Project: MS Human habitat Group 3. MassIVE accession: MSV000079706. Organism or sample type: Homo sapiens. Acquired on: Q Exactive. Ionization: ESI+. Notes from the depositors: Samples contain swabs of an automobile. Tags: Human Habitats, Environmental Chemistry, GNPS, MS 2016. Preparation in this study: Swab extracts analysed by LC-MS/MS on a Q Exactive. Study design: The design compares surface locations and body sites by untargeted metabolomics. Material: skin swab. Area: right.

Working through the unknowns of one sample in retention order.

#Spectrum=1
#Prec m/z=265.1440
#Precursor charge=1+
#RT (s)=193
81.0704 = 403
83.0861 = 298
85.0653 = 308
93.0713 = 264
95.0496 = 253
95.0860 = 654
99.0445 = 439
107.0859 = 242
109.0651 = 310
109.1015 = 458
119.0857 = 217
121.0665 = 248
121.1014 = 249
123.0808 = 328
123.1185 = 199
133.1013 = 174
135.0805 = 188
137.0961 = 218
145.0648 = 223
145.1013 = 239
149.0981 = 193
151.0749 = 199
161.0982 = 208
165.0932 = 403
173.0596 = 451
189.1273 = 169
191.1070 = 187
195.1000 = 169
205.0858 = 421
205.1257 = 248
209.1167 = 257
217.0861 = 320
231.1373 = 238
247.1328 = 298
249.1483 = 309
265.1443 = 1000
Ion formula probably C15H21O4+. (p = 0.78).
Annotated peaks: 265.1443 = C15H21O4+ precursor; 247.1328 = C15H19O3+; 217.0861 = C13H13O3+; 209.1167 = C12H17O3+; 205.0858 = C12H13O3+; 191.1070 = C12H15O2+; 189.1273 = C13H17O+; 151.0749 = C9H11O2+; 145.1013 = C11H13+; 145.0648 = C10H9O+; 137.0961 = C9H13O+; 119.0857 = C9H11+; 109.1015 = C8H13+; 109.0651 = C7H9O+; 107.0859 = C8H11+; 99.0445 = C5H7O2+; 95.0860 = C7H11+; 95.0496 = C6H7O+; 85.0653 = C5H9O+; 83.0861 = C6H11+; 81.0704 = C6H9+

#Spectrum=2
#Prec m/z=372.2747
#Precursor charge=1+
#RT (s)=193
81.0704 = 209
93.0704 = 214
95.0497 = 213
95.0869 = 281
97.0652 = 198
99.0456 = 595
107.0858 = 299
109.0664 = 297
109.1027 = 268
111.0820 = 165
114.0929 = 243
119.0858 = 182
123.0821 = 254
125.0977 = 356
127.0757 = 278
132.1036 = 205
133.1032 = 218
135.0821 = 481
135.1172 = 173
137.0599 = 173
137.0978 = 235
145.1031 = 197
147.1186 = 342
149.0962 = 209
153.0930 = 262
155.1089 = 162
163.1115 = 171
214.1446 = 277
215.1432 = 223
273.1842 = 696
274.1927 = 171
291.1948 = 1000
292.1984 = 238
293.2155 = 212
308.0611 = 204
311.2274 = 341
Ion formula probably C20H38NO5+. This scan alone may not settle the call. Much of the strong signal is not assigned to this ion.

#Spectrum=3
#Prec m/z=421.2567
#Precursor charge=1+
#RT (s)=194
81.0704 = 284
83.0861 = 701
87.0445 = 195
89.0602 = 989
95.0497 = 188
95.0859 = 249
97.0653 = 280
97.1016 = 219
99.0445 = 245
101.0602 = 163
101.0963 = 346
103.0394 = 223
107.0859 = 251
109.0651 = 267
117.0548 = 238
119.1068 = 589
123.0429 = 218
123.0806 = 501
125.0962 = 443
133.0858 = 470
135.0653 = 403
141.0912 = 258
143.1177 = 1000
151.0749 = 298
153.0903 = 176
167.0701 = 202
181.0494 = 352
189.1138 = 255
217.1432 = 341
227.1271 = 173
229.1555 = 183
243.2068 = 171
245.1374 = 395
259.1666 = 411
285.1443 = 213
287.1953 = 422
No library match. Formula: undetermined. Fragments with one fitting formula: 141.0912 C8H13O2+, 119.1068 C6H15O2+, 117.0548 C5H9O3+, 109.0651 C7H9O+, 107.0859 C8H11+, 103.0394 C4H7O3+, 101.0963 C6H13O+, 101.0602 C5H9O2+, 99.0445 C5H7O2+, 97.1016 C7H13+, 97.0653 C6H9O+, 95.0859 C7H11+, 95.0497 C6H7O+, 89.0602 C4H9O2+, 87.0445 C4H7O2+, 83.0861 C6H11+, 81.0704 C6H9+. Possible markers: 89.0602 (polyethylene glycol unit).

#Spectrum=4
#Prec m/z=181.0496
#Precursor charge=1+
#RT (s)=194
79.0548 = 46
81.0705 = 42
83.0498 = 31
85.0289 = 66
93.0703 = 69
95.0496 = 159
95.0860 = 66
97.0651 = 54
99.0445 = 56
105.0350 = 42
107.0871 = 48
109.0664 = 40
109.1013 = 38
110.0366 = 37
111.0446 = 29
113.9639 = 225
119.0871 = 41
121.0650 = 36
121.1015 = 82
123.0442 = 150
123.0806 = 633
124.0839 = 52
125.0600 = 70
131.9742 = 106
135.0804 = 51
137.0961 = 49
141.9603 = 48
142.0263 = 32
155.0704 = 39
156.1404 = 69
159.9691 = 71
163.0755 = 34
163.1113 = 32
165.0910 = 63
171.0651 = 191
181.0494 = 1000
Ion formula C9H9O4+; adduct and structure open.

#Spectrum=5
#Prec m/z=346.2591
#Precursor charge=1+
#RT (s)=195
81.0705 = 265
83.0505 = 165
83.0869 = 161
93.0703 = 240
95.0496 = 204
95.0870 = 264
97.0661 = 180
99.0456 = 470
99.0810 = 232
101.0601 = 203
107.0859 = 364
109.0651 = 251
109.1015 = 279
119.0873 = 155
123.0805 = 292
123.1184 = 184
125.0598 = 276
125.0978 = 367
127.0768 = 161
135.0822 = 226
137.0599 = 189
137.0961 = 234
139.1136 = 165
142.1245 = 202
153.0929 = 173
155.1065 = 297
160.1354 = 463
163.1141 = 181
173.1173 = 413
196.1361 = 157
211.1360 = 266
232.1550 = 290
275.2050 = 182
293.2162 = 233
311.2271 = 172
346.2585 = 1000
Ion formula probably C18H36NO5+. This scan alone may not settle the call.

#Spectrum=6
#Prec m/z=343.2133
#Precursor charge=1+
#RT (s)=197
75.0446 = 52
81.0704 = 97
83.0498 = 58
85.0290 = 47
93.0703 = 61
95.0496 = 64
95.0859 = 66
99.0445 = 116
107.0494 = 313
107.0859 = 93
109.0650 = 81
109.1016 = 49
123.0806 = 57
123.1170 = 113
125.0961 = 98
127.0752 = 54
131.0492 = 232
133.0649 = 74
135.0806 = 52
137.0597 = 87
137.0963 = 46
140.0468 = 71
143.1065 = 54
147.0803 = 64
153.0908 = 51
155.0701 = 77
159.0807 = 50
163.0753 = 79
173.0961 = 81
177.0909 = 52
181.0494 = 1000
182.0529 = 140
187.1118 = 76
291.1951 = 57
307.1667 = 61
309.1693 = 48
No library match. Formula: undetermined. Fragments with one fitting formula: 127.0752 C7H11O2+, 123.1170 C9H15+, 109.0650 C7H9O+, 107.0859 C8H11+, 107.0494 C7H7O+, 99.0445 C5H7O2+, 95.0859 C7H11+, 95.0496 C6H7O+, 93.0703 C7H9+, 83.0498 C5H7O+, 81.0704 C6H9+, 75.0446 C3H7O2+.

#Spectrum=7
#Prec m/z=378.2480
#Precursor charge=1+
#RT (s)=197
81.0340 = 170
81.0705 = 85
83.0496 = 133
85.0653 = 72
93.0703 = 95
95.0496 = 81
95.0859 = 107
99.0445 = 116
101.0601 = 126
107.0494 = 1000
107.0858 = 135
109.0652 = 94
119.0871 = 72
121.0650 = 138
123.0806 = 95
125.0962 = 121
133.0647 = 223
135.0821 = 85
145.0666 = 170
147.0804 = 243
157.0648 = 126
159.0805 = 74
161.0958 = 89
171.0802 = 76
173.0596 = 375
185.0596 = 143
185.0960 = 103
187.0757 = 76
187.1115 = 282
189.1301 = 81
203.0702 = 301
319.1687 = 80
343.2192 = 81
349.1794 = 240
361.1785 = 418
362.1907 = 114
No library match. Formula: undetermined. Fragments with one fitting formula: 121.0650 C8H9O+, 109.0652 C7H9O+, 107.0858 C8H11+, 107.0494 C7H7O+, 101.0601 C5H9O2+, 99.0445 C5H7O2+, 95.0859 C7H11+, 95.0496 C6H7O+, 93.0703 C7H9+, 85.0653 C5H9O+, 83.0496 C5H7O+, 81.0705 C6H9+, 81.0340 C5H5O+.

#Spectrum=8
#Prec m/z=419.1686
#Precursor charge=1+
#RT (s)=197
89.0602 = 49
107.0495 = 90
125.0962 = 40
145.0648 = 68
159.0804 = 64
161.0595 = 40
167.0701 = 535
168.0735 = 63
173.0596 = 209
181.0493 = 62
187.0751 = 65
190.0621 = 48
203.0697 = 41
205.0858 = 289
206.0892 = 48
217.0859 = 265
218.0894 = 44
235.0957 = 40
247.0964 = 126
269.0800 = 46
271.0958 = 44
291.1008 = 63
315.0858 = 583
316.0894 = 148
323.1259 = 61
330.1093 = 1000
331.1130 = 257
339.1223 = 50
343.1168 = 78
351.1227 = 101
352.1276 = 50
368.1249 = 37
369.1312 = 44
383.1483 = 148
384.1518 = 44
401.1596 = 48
Likely syringaresinol, COc1cc(C2OCC3C(c4cc(OC)c(O)c(OC)c4)OCC23)cc(OC)c1O or a close isomer (C22H26O8, [M+H]+). (p = 0.80).
Annotated peaks: 401.1596 = C22H25O7+; 383.1483 = C22H23O6+; 351.1227 = C21H19O5+; 343.1168 = C19H19O6+; 339.1223 = C20H19O5+; 330.1093 = C18H18O6+•; 315.0858 = C17H15O6+; 247.0964 = C14H15O4+; 217.0859 = C13H13O3+; 205.0858 = C12H13O3+; 203.0697 = C12H11O3+; 187.0751 = C12H11O2+; 181.0493 = C9H9O4+; 173.0596 = C11H9O2+; 167.0701 = C9H11O3+; 161.0595 = C10H9O2+; 159.0804 = C11H11O+; 145.0648 = C10H9O+; 107.0495 = C7H7O+; 89.0602 = C4H9O2+
Possible structures for C22H26O8 [M+H]+ (probability): syringaresinol, COc1cc(C2OCC3C(c4cc(OC)c(O)c(OC)c4)OCC23)cc(OC)c1O, p=0.33; something else, p=0.67

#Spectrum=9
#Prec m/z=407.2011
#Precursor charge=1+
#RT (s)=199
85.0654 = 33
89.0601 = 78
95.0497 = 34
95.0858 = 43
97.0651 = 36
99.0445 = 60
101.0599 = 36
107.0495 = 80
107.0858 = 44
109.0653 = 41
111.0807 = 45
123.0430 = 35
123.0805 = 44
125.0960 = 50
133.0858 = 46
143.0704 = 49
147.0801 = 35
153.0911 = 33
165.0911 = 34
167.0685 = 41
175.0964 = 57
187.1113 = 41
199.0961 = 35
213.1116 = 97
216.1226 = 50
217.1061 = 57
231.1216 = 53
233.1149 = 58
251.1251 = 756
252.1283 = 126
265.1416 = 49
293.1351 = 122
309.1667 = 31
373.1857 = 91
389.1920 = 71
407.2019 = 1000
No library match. Formula: undetermined. Fragments with one fitting formula: 143.0704 C7H11O3+, 111.0807 C7H11O+, 109.0653 C7H9O+, 107.0858 C8H11+, 107.0495 C7H7O+, 99.0445 C5H7O2+, 95.0858 C7H11+, 89.0601 C4H9O2+.

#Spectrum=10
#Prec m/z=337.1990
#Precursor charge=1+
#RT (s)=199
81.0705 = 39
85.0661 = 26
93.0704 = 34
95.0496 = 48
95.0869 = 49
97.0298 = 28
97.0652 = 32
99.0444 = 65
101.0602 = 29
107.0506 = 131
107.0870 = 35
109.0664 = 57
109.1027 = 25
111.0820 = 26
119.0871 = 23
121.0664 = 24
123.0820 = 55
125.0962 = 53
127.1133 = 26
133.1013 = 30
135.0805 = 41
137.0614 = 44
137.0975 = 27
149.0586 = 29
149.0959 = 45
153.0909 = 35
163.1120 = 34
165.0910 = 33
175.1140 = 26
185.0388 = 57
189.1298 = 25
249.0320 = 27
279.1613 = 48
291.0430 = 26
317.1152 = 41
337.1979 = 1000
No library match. Formula: undetermined. Fragments with one fitting formula: 101.0602 C5H9O2+, 99.0444 C5H7O2+, 97.0652 C6H9O+, 95.0496 C6H7O+, 93.0704 C7H9+, 81.0705 C6H9+.

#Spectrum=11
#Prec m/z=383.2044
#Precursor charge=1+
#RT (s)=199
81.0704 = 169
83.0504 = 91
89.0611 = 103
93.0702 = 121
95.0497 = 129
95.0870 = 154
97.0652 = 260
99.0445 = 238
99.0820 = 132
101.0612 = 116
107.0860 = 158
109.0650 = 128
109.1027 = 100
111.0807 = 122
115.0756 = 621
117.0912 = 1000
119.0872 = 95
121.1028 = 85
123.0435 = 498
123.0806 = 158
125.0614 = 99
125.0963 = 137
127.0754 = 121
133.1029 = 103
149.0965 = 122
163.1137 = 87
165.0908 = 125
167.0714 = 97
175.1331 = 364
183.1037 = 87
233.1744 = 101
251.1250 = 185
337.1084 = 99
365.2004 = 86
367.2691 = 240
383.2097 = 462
Tentatively Tributyl citrate, CCCCOC(=O)CC(O)(CC(=O)OCCCC)C(=O)OCCCC (C18H32O7, [M+Na]+). The call may need more than this one scan. (p = 0.51).
Annotated peaks: 251.1250 = C12H20NaO4+; 233.1744 = C12H25O4+; 175.1331 = C9H19O3+; 167.0714 = C9H11O3+; 165.0908 = C10H13O2+; 149.0965 = C10H13O+; 127.0754 = C7H11O2+; 123.0435 = C7H7O2+; 117.0912 = C6H13O2+; 115.0756 = C6H11O2+; 111.0807 = C7H11O+; 109.0650 = C7H9O+; 107.0860 = C8H11+; 99.0445 = C5H7O2+; 97.0652 = C6H9O+; 95.0497 = C6H7O+; 93.0702 = C7H9+; 81.0704 = C6H9+
Possible structures for C18H32O7 [M+Na]+ (probability): Tributyl citrate, CCCCOC(=O)CC(O)(CC(=O)OCCCC)C(=O)OCCCC, p=0.51; something else, p=0.49

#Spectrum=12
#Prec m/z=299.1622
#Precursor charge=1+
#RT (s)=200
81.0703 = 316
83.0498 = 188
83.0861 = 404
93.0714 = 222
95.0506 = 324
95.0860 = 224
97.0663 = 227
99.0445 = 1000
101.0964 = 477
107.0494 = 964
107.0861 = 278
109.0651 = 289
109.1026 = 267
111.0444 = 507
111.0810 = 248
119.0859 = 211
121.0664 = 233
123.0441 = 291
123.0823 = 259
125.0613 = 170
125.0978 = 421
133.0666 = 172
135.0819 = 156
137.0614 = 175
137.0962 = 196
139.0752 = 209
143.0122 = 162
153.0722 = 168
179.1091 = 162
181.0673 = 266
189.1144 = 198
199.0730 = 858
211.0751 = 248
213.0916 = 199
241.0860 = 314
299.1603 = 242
Tentatively Bis(2-butoxyethyl) hydrogen phosphate, CCCCOCCOP(=O)(O)OCCOCCCC (C12H27O6P, [M+H]+). Likely class: Organic phosphoric acids and derivatives. This scan alone may not settle the call. (p = 0.53).
Annotated peaks: 299.1603 = C12H28O6P+ precursor; 199.0730 = C6H16O5P+; 139.0752 = C8H11O2+; 137.0962 = C9H13O+; 123.0441 = C7H7O2+; 119.0859 = C9H11+; 111.0810 = C7H11O+; 111.0444 = C6H7O2+; 109.0651 = C7H9O+; 107.0861 = C8H11+; 107.0494 = C7H7O+; 101.0964 = C6H13O+; 99.0445 = C5H7O2+; 95.0860 = C7H11+; 83.0861 = C6H11+; 83.0498 = C5H7O+; 81.0703 = C6H9+
Possible structures for C12H27O6P [M+H]+ (probability): Bis(2-butoxyethyl) hydrogen phosphate, CCCCOCCOP(=O)(O)OCCOCCCC, p=0.53; something else, p=0.47

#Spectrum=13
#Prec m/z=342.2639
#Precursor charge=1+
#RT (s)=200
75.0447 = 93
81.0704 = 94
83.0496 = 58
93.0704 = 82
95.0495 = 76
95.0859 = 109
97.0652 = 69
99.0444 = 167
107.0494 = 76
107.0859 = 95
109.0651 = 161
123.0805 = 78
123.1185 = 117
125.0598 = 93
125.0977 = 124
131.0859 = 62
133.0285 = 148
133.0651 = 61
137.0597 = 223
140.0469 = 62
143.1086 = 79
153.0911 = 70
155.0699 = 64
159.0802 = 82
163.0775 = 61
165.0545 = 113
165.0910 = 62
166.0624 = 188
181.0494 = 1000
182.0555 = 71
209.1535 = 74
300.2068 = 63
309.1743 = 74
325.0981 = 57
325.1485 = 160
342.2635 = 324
Ion formula probably C19H36NO4+.

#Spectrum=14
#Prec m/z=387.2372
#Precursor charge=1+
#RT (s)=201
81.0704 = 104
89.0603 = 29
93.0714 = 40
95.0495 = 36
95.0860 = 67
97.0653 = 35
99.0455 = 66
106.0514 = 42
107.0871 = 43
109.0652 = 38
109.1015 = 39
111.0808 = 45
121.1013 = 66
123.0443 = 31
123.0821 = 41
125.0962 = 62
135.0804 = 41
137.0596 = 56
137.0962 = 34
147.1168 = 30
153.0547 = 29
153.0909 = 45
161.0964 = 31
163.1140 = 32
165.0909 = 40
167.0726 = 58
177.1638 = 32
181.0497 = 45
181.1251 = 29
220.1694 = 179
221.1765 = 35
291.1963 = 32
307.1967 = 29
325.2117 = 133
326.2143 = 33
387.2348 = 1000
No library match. Formula: undetermined. Fragments with one fitting formula: 153.0547 C8H9O3+, 147.1168 C11H15+, 137.0962 C9H13O+, 123.0443 C7H7O2+, 111.0808 C7H11O+, 109.1015 C8H13+, 109.0652 C7H9O+, 97.0653 C6H9O+, 95.0860 C7H11+, 95.0495 C6H7O+, 89.0603 C4H9O2+, 81.0704 C6H9+. Possible markers: 89.0603 (polyethylene glycol unit).

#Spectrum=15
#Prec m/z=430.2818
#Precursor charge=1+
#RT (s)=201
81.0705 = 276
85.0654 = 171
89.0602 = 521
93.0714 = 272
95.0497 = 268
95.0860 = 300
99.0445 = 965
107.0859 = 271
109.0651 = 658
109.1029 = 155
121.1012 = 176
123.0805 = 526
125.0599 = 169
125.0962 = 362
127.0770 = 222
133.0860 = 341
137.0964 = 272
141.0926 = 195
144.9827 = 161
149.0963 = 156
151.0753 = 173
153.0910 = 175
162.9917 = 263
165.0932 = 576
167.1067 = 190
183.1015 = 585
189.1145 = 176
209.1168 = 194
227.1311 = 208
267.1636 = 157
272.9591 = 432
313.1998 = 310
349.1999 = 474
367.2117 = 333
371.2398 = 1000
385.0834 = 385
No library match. Formula: undetermined. Fragments with one fitting formula: 149.0963 C10H13O+, 137.0964 C9H13O+, 125.0599 C7H9O2+, 109.0651 C7H9O+, 107.0859 C8H11+, 99.0445 C5H7O2+, 95.0860 C7H11+, 95.0497 C6H7O+, 89.0602 C4H9O2+, 85.0654 C5H9O+, 81.0705 C6H9+. Possible markers: 89.0602 (polyethylene glycol unit).

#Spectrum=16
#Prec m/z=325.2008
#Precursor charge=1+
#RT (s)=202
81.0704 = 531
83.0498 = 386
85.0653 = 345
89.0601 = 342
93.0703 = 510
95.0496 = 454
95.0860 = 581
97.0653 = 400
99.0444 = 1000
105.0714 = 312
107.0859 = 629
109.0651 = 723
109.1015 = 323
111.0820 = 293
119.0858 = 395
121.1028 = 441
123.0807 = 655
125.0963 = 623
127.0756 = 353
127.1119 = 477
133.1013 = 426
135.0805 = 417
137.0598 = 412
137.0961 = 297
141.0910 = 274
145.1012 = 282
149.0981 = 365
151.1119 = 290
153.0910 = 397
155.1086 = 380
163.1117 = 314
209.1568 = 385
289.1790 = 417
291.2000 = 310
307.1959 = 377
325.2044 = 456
C18H29O5+; most likely C18H28O5 as [M+H]+. No structure assigned. (p = 0.86).
Annotated peaks: 325.2044 = C18H29O5+ precursor; 163.1117 = C11H15O+; 153.0910 = C9H13O2+; 151.1119 = C10H15O+; 145.1012 = C11H13+; 141.0910 = C8H13O2+; 137.0961 = C9H13O+; 137.0598 = C8H9O2+; 127.1119 = C8H15O+; 127.0756 = C7H11O2+; 119.0858 = C9H11+; 109.1015 = C8H13+; 109.0651 = C7H9O+; 107.0859 = C8H11+; 99.0444 = C5H7O2+; 97.0653 = C6H9O+; 95.0860 = C7H11+; 95.0496 = C6H7O+; 93.0703 = C7H9+; 85.0653 = C5H9O+; 83.0498 = C5H7O+; 81.0704 = C6H9+
Possible structures for C18H28O5 [M+H]+ (probability): Hymeglusin, CC(=CC(=O)O)C=C(C)CC(C)CCCCC1OC(=O)C1CO, p=0.09; CC12CC3OCCCC3OC1CC1OC3CCCOC3CC1O2, p=0.05; something else, p=0.86
